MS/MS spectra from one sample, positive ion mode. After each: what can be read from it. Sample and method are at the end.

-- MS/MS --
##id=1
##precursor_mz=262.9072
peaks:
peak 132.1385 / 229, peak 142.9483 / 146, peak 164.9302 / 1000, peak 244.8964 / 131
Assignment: Likely inorganic or metal-containing ion.

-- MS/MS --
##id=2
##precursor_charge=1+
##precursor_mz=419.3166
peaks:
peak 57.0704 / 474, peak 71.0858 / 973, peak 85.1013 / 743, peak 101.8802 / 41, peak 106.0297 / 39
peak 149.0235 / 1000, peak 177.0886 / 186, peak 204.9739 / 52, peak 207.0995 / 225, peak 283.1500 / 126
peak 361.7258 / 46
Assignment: Tentative formulas, best first: C26H43O4+ 0.77. Top candidate: [M+H]+ of C26H42O4. Assuming C26H43O4+: fragment formulas: 149.0235 C8H5O3+, 85.1013 C6H13+, 71.0858 C5H11+, 57.0704 C4H9+. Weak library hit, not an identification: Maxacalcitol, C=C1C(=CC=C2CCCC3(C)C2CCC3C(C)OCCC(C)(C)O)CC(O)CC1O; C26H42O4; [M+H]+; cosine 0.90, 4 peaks.

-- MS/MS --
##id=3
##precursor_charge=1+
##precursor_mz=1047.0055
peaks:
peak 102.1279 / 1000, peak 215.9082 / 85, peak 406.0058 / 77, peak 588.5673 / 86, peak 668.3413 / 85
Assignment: Best ion formula, uncertain: C67H132NO6+.

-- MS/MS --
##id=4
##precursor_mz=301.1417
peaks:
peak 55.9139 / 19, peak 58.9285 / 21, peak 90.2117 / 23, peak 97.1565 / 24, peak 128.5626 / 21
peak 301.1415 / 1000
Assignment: The ion is C16H22NaO4+. Another ion of the same compound would help confirm this.

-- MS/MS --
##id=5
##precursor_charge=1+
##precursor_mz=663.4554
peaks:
peak 151.8147 / 30, peak 200.0616 / 33, peak 418.3829 / 38, peak 439.2006 / 114, peak 495.2667 / 1000 "C30H40O4P+"
peak 533.8544 / 40, peak 551.3307 / 774 "C34H48O4P+", peak 552.3312 / 40, peak 607.3914 / 489 "C38H56O4P+ (loss of C4H8)"
Assignment: Likely Tris(2,4-di-tert-butylphenyl)phosphate, CC(C)(C)c1ccc(OP(=O)(Oc2ccc(C(C)(C)C)cc2C(C)(C)C)Oc2ccc(C(C)(C)C)cc2C(C)(C)C)c(C(C)(C)C)c1 (C42H63O4P, [M+H]+). Likely class: Organic phosphoric acids and derivatives.
Chance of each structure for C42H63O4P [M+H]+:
Tris(2,4-di-tert-butylphenyl)phosphate, CC(C)(C)c1ccc(OP(=O)(Oc2ccc(C(C)(C)C)cc2C(C)(C)C)Oc2ccc(C(C)(C)C)cc2C(C)(C)C)c(C(C)(C)C)c1 (80%)
tris(3,5-ditert-butylphenyl) phosphate, CC(C)(C)c1cc(OP(=O)(Oc2cc(C(C)(C)C)cc(C(C)(C)C)c2)Oc2cc(C(C)(C)C)cc(C(C)(C)C)c2)cc(C(C)(C)C)c1 (4%)
other (16%)

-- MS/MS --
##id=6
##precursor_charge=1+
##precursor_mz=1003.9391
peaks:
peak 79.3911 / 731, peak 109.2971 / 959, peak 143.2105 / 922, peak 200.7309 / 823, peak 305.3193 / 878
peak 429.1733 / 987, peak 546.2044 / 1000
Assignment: The ion is C63H123N2O6+. Another ion of the same compound would help confirm this. Some main peaks are unassigned, so the spectrum may be mixed.

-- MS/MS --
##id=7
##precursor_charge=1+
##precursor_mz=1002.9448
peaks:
peak 120.1380 / 152, peak 308.1669 / 178, peak 577.5173 / 202, peak 703.6579 / 1000 "C46H87O4+"
Assignment: Best ion formula, uncertain: C64H124NO6+.

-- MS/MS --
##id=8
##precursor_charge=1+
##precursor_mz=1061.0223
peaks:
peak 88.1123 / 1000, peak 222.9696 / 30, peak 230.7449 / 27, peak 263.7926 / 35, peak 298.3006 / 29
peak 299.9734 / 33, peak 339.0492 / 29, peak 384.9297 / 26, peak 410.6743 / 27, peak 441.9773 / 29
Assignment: Best ion formula, uncertain: C68H134NO6+.

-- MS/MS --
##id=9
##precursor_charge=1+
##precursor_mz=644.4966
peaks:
peak 59.0496 / 125 "C3H7O+", peak 65.0370 / 59, peak 82.9837 / 95, peak 87.9416 / 82, peak 89.0598 / 1000 "C4H9O2+"
peak 133.0861 / 915 "C6H13O3+", peak 177.1124 / 415 "C8H17O4+", peak 197.9900 / 75, peak 333.8121 / 84, peak 459.2776 / 159
peak 541.9951 / 90
Assignment: Likely formula C32H66O11 ([M+NH4]+, ion C32H70NO11+). Likely class: Organooxygen compounds.
Chance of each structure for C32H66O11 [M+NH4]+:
CCCCCCCCCCCCOCCOCCOCCOCCOCCOCCOCCOCCOCCOCCO (37%)
CC(C)CC(C)CC(CC(C)C)OCCOCCOCCOCCOCCOCCOCCOCCOCCOCCO (6%)
CCCCCCCCCCC(C)OCCOCCOCCOCCOCCOCCOCCOCCOCCOCCO (in silico) (4%)
other (53%)

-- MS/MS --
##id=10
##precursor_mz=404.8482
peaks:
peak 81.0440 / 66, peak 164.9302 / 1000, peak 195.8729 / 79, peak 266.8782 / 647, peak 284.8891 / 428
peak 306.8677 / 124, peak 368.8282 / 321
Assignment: Likely inorganic or metal-containing ion.

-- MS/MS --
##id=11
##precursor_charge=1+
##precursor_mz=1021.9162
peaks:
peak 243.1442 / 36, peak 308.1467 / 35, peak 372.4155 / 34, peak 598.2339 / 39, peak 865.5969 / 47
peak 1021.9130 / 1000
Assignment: The ion is C65H122NaO6+. Another ion of the same compound would help confirm this.

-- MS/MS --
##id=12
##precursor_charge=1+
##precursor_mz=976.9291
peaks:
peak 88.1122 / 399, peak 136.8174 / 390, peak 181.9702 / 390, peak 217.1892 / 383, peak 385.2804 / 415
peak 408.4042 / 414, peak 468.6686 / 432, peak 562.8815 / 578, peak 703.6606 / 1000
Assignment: Best ion formula, uncertain: C62H122NO6+.

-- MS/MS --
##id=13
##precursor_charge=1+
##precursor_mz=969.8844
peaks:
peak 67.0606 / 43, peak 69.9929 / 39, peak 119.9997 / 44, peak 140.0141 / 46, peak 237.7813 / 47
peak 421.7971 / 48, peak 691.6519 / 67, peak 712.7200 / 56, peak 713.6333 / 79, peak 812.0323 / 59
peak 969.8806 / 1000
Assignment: The ion is C61H118NaO6+. Another ion of the same compound would help confirm this.

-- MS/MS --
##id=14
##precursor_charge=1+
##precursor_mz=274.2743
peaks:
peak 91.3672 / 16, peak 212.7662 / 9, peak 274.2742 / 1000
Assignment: The ion is C16H36NO2+. This scan alone may not settle the call.

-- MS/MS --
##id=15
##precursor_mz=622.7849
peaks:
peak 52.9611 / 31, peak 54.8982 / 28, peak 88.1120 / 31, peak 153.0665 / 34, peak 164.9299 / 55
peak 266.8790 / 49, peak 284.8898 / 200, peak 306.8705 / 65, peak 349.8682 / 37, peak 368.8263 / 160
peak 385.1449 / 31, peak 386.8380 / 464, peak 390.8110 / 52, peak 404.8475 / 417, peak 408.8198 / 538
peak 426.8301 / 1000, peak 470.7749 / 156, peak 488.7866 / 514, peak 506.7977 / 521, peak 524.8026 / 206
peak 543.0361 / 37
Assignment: Likely inorganic or metal-containing ion.

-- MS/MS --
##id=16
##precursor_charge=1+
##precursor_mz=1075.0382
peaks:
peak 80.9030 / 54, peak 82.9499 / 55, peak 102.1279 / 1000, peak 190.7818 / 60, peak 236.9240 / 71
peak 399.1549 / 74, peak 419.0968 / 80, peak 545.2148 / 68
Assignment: Best ion formula, uncertain: C69H136NO6+.

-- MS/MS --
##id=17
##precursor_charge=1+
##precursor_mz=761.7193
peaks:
peak 145.1013 / 173 "C11H13+", peak 147.1170 / 223 "C11H15+", peak 161.1326 / 254 "C12H17+", peak 199.1491 / 144 "C15H19+", peak 201.1651 / 183
peak 209.8103 / 148, peak 241.1942 / 199, peak 246.7560 / 156, peak 367.3366 / 1000 "C27H43+"
Assignment: Best ion formula, uncertain: C53H93O2+.
Chance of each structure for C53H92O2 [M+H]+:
CCCCCCCCCCCCCC=CCCCCCCCCCC(=O)OC1CCC2(C)C(=CCC3C2CCC2(C)C(C(C)C=CC(C)C(C)C)CCC32)C1 (22%)
CCCCCC=CCC=CCCCCCCCCCCCCCC(=O)OC1CCC2(C)C(=CCC3C2CCC2(C)C(C(C)CCC(CC)C(C)C)CCC32)C1 (8%)
other (70%)

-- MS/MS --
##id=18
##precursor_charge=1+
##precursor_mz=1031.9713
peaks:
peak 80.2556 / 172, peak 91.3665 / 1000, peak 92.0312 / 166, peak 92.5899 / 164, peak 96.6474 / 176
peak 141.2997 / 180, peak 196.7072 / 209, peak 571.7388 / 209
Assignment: The ion is C65H127N2O6+. Another ion of the same compound would help confirm this. Some main peaks are unassigned, so the spectrum may be mixed.

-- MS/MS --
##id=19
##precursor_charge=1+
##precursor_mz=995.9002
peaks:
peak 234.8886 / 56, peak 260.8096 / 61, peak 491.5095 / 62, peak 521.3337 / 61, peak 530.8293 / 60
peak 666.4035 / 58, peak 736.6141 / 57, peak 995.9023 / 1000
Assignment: The ion is C63H120NaO6+. Another ion of the same compound would help confirm this.

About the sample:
Source: Homo sapiens
Mass spectrometer: Thermo Q Exactive Orbitrap
Preparation in this study: Monophasic extraction from cell plates with butanol-methanol 1:1; reversed-phase Acquity CSH C18 (100 x 2.1 mm, 1.7 um) LC, Thermo Q Exactive Orbitrap, positive mode.
Study design: Lipidomics of prostate cancer 22Rv1 cells comparing control with two CRISPR knockouts of THEM6, a gene linked to treatment resistance and lipid homeostasis. Each cell line was extracted in three biological replicates with three technical injections each.
Extract: butanol-methanol 1:1
Genotype: THEM6 knockout 1 (CRISPR)
Material: prostate cancer cells
Strain: 22Rv1
Data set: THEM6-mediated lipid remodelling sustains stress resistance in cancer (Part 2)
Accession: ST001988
